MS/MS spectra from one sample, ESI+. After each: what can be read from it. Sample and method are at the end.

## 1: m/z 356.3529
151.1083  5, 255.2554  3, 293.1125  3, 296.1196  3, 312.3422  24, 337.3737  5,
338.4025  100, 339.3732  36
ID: Ion formula C22H46NO2+; adduct and structure open. Much of the strong signal is not assigned to this ion. Eluted at 23.5 min.

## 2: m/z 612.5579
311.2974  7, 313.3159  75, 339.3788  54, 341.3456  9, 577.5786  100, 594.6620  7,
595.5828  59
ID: Ion formula C37H74NO5+; adduct and structure open. This scan alone may not settle the call. Much of the strong signal is not assigned to this ion. Eluted at 23.5 min.

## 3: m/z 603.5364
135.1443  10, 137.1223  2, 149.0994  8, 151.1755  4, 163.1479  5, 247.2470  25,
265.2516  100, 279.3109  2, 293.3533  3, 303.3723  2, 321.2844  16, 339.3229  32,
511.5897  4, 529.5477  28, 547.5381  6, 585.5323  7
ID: Ion formula C39H71O4+; adduct and structure open. Eluted at 23.6 min.

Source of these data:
Species: Homo sapiens
Instrument: LTQ Orbitrap Velos
Strain: HEK293T
Treatment: viral protein orf6 plasmid
Time: 48 h
Material: cells
Title: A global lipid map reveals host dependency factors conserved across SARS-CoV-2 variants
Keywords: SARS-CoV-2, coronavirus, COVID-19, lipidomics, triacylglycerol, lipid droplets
